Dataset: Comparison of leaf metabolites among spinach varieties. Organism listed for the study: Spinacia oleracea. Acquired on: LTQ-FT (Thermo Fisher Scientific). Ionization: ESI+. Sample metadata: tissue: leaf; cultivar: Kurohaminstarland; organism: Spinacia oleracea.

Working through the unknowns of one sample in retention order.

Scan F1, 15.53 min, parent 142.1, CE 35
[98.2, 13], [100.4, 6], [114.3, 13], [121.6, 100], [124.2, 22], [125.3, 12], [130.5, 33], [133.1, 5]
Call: Ion formula probably C6H12N3O+. The call may need more than this one scan. The spectrum may be mixed.

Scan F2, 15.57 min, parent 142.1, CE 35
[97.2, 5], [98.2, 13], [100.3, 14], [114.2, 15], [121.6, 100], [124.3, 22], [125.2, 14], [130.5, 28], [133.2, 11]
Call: Ion formula probably C6H12N3O+. The call may need more than this one scan.

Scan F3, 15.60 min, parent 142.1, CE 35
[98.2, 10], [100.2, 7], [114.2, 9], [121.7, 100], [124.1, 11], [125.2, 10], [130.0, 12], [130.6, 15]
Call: Ion formula probably C6H12N3O+. The call may need more than this one scan.

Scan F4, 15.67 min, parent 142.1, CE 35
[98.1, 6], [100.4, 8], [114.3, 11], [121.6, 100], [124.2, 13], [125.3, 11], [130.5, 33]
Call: Ion formula probably C6H12N3O+. The call may need more than this one scan.

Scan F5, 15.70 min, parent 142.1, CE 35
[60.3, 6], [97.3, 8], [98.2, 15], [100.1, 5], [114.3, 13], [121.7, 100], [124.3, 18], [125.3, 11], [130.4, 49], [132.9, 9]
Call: Ion formula probably C6H12N3O+. The call may need more than this one scan. The spectrum may be mixed.

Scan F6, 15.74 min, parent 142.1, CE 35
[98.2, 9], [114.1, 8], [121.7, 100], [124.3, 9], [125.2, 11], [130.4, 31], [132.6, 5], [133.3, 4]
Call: Ion formula probably C6H12N3O+. The call may need more than this one scan.

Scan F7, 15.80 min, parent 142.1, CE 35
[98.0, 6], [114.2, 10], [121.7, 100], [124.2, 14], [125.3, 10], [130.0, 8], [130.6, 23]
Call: Ion formula probably C6H12N3O+. The call may need more than this one scan.

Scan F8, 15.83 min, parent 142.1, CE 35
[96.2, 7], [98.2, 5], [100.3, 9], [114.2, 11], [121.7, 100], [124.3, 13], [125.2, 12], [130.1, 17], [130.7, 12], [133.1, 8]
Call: Ion formula probably C6H12N3O+. The call may need more than this one scan.

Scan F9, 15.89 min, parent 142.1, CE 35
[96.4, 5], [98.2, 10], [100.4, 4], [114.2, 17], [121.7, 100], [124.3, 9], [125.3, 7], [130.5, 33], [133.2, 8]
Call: Ion formula probably C6H12N3O+. The call may need more than this one scan.

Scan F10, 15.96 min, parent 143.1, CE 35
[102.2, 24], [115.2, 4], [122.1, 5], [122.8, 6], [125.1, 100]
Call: Ion formula probably C7H15N2O+. The call may need more than this one scan.

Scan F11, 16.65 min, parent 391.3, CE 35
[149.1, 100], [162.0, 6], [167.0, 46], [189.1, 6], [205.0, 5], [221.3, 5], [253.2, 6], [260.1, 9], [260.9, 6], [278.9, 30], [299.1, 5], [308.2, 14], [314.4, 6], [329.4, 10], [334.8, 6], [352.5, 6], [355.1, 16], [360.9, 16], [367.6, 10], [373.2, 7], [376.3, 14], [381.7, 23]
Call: Ion formula probably C24H39O4+. The call may need more than this one scan.

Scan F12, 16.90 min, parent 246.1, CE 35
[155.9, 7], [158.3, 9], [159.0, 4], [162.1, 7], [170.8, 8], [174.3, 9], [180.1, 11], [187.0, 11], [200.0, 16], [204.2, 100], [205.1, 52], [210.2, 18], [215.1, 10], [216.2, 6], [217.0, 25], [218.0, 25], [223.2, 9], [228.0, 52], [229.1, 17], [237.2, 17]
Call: Ion formula probably C13H16N3O2+. The call may need more than this one scan.

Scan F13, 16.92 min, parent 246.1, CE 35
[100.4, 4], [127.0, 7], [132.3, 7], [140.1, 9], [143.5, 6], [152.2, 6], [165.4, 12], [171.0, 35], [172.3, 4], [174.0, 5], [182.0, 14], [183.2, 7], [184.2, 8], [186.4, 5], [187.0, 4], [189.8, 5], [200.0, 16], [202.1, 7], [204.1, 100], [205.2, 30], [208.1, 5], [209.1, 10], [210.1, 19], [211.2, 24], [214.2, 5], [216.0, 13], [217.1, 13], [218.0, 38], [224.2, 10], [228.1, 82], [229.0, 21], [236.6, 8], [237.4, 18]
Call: Ion formula probably C13H16N3O2+. The call may need more than this one scan.

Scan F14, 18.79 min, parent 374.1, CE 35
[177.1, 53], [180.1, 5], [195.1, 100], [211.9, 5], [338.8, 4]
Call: Ion formula probably C16H24NO9+. The call may need more than this one scan.

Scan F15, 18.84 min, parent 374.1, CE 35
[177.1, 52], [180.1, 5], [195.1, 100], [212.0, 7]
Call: Ion formula probably C16H24NO9+. The call may need more than this one scan. Confidence 0.62.
Ranked candidates for C16H20O9 [M+NH4]+: O=C(O)CC(=O)OCC1OC(OCc2ccccc2)C(O)C(O)C1O (26%) | none of these (74%)

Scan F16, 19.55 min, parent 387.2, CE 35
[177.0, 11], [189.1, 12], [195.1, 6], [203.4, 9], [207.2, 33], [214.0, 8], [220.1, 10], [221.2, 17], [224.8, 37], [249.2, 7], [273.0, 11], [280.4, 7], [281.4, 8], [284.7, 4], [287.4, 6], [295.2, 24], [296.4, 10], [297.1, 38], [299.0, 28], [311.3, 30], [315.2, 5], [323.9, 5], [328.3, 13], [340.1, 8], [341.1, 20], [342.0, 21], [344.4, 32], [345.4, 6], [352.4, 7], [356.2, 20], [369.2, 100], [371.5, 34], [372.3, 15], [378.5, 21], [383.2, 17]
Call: Ion formula probably C19H31O8+. The call may need more than this one scan.
